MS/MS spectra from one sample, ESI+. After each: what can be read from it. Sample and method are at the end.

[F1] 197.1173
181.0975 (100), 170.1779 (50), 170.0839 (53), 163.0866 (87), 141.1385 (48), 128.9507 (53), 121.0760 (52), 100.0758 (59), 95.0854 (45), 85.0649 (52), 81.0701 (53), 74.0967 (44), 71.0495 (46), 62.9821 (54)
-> Ion formula C11H17O3+; adduct and structure open. This scan alone may not settle the call. Much of the strong signal is not assigned to this ion. Eluted at 3.4 min.

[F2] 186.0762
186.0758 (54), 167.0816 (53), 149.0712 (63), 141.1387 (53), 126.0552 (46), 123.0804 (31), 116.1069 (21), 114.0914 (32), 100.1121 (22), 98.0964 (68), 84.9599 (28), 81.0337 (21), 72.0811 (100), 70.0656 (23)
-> Ion formula probably C8H12NO4+. Eluted at 3.4 min.
Annotated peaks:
- 70.0656 C4H8N+
- 72.0811 C4H10N+
- 81.0337 C5H5O+
- 98.0964 C6H12N+ (loss of C2O4)
- 114.0914 C6H12NO+ (loss of C2O3)
- 126.0552 C6H8NO2+ (loss of C2H4O2)
- 186.0758 precursor

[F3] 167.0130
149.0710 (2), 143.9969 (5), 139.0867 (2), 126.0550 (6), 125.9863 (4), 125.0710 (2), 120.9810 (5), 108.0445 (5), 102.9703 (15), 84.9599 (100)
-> Probably not a sample metabolite as such: calcium adduct ion, CaC5H7N2O2+. Eluted at 3.4 min.

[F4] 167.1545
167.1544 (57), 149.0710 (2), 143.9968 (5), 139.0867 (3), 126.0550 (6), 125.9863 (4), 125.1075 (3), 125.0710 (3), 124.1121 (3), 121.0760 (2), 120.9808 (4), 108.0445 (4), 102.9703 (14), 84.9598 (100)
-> Ion formula probably C10H19N2+. Another ion of the same compound would help confirm this. Much of the strong signal is not assigned to this ion. Eluted at 3.4 min.

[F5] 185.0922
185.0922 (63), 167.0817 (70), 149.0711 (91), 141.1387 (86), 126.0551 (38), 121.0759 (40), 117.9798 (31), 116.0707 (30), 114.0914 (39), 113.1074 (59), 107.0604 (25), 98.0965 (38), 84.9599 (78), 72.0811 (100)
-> C8H13N2O3+; most likely C8H12N2O3 as [M+H]+. No structure assigned. Eluted at 3.5 min.
Possible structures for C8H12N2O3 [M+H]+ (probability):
- 4-pyrazin-2-ylbutane-1,2,3-triol, OCC(O)C(O)Cc1cnccn1 (18%)
- 3-[3-(hydroxymethyl)pyrazin-2-yl]propane-1,2-diol, OCc1nccnc1CC(O)CO (3%)
- [5,6-bis(hydroxymethyl)-3-methylpyrazin-2-yl]methanol, Cc1nc(CO)c(CO)nc1CO (3%)
- not listed (76%)
Annotated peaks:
- 72.0811 C4H10N+
- 98.0965 C6H12N+ (loss of C2HNO3)
- 107.0604 C6H7N2+ (loss of C2H6O3)
- 113.1074 C6H13N2+ (loss of C2O3)
- 114.0914 C6H12NO+ (loss of C2HNO2)
- 116.0707 C5H10NO2+ (loss of C3H3NO)
- 121.0759 C7H9N2+ (loss of CH2O2 + H2O)
- 126.0551 C6H8NO2+ (loss of C2H5NO)
- 149.0711 C8H9N2O+ (loss of 2 H2O)
- 167.0817 C8H11N2O2+ (loss of H2O)
- 185.0922 precursor

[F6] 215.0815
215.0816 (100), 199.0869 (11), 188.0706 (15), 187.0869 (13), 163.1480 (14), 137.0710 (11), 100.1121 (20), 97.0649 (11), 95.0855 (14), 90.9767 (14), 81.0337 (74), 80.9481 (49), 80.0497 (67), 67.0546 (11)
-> Ion formula C12H11N2O2+; adduct and structure open. This scan alone may not settle the call. Eluted at 3.5 min.
Annotated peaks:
- 67.0546 C5H7+
- 80.0497 C5H6N+
- 81.0337 C5H5O+
- 187.0869 C11H11N2O+ (loss of CO)
- 188.0706 C11H10NO2+ (loss of HCN)
- 215.0816 precursor

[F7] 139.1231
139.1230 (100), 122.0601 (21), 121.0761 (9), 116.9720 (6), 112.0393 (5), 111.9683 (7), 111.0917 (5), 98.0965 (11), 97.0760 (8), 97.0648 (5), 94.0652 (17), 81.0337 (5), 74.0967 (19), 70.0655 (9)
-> Ion formula probably C8H15N2+. Eluted at 3.5 min.
Annotated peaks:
- 70.0655 C4H8N+ (loss of C4H7N)
- 74.0967 C4H12N+ (loss of C4H3N)
- 94.0652 C6H8N+ (loss of C2H7N)
- 97.0760 C5H9N2+ (loss of C3H6)
- 98.0965 C6H12N+ (loss of C2H3N)
- 111.0917 C6H11N2+ (loss of C2H4)
- 139.1230 precursor

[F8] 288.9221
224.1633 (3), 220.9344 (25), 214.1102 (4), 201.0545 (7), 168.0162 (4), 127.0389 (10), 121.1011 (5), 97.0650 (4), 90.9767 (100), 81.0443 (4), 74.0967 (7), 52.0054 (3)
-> Reads as inorganic or metal-containing ion. Eluted at 3.5 min.

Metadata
Organism: Homo sapiens
Acquired on: Q Exactive
Material: human milk
